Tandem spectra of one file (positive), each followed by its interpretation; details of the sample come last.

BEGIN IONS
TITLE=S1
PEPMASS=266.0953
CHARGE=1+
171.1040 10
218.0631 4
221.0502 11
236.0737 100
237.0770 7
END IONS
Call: Likely metal adduct ion. RT = 971 s

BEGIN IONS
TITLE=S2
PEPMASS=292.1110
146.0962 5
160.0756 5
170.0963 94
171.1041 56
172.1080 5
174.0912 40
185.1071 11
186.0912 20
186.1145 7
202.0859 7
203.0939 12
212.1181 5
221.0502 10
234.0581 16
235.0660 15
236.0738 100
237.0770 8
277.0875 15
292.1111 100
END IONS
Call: Tentatively CC=NNS(=O)(=O)c1cccc2c(N(C)C)cccc12 (C14H17N3O2S, [M+H]+). Class: Naphthalenes. RT = 1039 s.
Ranked candidates for C14H17N3O2S [M+H]+: 0.53 CC=NNS(=O)(=O)c1cccc2c(N(C)C)cccc12; 0.47 something else

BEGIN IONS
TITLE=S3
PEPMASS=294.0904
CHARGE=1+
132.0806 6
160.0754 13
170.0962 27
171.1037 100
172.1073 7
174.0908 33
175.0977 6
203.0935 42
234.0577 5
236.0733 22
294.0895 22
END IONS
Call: Likely formula C13H15N3O3S ([M+H]+, ion C13H16N3O3S+). Class: Naphthalenes. RT = 1038 s.
Ranked candidates for C13H15N3O3S [M+H]+: 0.13 CN(C)c1cccc2c(S(=O)(=O)NNC=O)cccc12 (in silico); 0.87 something else

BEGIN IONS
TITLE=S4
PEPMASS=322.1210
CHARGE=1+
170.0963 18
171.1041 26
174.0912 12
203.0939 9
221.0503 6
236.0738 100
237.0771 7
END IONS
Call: Best ion formula, uncertain: C15H20N3O3S+. Class: Naphthalenes. RT = 970 s

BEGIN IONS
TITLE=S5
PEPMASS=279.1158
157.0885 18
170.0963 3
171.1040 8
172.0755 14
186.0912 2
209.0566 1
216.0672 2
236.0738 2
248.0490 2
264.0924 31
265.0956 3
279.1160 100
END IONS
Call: [M+H]+ of C14H18N2O2S; a weak lead is 5-(dimethylamino)-N,N-dimethylnaphthalene-1-sulfonamide, CN(C)c1cccc2c(S(=O)(=O)N(C)C)cccc12 or something close to it. Class: Naphthalenes. RT = 1039 s.
Ranked candidates for C14H18N2O2S [M+H]+: 0.18 5-(dimethylamino)-N,N-dimethylnaphthalene-1-sulfonamide, CN(C)c1cccc2c(S(=O)(=O)N(C)C)cccc12; 0.18 5-(dimethylamino)-N-ethylnaphthalene-1-sulfonamide, CCNS(=O)(=O)c1cccc2c(N(C)C)cccc12; 0.64 something else

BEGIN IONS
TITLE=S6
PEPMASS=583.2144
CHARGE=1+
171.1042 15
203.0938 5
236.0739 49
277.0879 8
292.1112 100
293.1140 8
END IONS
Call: Best ion formula, uncertain: C28H35N6O4S2+. Class: Naphthalenes. RT = 917 s

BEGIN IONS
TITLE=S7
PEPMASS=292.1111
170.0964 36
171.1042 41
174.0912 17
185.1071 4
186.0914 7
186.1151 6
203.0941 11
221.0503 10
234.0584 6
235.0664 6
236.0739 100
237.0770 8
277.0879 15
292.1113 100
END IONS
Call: Tentatively CC=NNS(=O)(=O)c1cccc2c(N(C)C)cccc12 (C14H17N3O2S, [M+H]+). Class: Naphthalenes. RT = 1015 s.
Ranked candidates for C14H17N3O2S [M+H]+: 0.56 CC=NNS(=O)(=O)c1cccc2c(N(C)C)cccc12; 0.44 something else

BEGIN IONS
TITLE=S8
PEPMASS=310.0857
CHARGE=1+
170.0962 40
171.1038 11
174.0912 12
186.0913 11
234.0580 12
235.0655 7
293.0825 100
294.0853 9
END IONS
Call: Probably not a sample metabolite as such: calcium adduct ion, CaC9H21N3O4Cl+. RT = 1039 s

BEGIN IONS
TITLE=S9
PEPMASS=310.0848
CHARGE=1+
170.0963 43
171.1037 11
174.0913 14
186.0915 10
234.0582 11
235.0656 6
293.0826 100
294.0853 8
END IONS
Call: Probably not a sample metabolite as such: calcium adduct ion, CaC9H21N3O4Cl+. RT = 994 s

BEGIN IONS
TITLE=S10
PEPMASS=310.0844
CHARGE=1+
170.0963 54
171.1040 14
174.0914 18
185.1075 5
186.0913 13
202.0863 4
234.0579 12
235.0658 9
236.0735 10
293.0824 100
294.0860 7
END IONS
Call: Probably not a sample metabolite as such: calcium adduct ion, CaC9H21N3O4Cl+. RT = 940 s

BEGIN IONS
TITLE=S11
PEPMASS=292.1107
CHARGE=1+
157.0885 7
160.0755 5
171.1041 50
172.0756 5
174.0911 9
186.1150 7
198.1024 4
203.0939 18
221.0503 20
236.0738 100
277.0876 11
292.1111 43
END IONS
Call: Main product ions: 198.1024 C12H12N3+, 172.0756 C11H10NO+, 160.0755 C10H10NO+. Tentatively CC=NNS(=O)(=O)c1cccc2c(N(C)C)cccc12 (C14H17N3O2S, [M+H]+). Class: Naphthalenes. RT = 927 s.
Ranked candidates for C14H17N3O2S [M+H]+: 0.57 CC=NNS(=O)(=O)c1cccc2c(N(C)C)cccc12; 0.43 something else

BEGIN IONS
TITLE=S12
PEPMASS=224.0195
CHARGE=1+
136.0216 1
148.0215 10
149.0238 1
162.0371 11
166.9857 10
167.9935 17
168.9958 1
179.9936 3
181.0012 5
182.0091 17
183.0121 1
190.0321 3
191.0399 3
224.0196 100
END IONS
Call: Precursor loses H2S to 190.0321, C2H2O to 182.0091. Likely 1-(1,3-benzothiazol-2-ylsulfanyl)propan-2-one, CC(=O)CSc1nc2ccccc2s1 (C10H9NOS2, [M+H]+). Class: Benzothiazoles. RT = 1082 s.
Ranked candidates for C10H9NOS2 [M+H]+: 0.76 1-(1,3-benzothiazol-2-ylsulfanyl)propan-2-one, CC(=O)CSc1nc2ccccc2s1; 0.24 something else

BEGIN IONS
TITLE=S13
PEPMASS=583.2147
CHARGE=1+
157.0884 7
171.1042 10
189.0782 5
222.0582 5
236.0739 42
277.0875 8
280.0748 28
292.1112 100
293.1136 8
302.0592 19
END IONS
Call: Best ion formula, uncertain: C28H35N6O4S2+. Class: Naphthalenes. RT = 895 s

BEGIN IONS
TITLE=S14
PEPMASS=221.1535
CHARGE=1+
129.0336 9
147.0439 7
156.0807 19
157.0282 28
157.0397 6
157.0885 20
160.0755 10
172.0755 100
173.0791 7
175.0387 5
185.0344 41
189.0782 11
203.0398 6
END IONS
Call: Ion formula C14H21O2+; adduct and structure open. A better scan would help confirm this. Much of the strong signal is not assigned to this ion. RT = 1038 s

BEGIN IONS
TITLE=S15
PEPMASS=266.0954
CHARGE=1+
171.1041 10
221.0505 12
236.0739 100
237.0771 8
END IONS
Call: Likely metal adduct ion. RT = 918 s

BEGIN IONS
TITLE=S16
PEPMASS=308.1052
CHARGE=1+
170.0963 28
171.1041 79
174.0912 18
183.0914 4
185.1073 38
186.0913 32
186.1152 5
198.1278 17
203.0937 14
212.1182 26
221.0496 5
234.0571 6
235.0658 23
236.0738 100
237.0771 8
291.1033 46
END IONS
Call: Best ion formula, uncertain: C14H18N3O3S+. RT = 915 s

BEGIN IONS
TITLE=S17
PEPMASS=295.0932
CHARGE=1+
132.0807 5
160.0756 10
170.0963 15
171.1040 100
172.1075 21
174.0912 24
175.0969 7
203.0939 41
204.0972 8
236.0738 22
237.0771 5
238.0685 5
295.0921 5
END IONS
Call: Likely formula C13H15N3O3S ([M+H]+, ion C13H16N3O3S+). The selected precursor is its M+1 isotope peak. RT = 886 s

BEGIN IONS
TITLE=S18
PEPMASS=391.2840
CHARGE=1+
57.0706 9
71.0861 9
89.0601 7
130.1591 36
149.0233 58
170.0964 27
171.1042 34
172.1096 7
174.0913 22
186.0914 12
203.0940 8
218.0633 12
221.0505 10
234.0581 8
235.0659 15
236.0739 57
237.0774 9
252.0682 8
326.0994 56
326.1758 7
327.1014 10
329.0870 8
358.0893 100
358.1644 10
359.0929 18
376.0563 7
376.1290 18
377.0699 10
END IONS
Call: Best ion formula, uncertain: C24H39O4+. Much of the strong signal is not assigned to this ion. RT = 1037 s

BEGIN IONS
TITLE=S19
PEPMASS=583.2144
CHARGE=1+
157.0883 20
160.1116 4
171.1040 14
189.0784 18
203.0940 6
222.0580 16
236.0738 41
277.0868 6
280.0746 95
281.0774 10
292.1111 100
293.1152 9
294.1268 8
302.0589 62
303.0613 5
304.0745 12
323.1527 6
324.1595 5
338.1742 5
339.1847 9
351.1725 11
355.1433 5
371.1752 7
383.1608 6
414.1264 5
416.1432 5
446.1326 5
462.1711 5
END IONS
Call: Best ion formula, uncertain: C28H35N6O4S2+. A better scan would help confirm this. RT = 948 s

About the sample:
Source given for the study: environmental samples
Method: carbonyl derivatization
Material: fracking fluid
Study: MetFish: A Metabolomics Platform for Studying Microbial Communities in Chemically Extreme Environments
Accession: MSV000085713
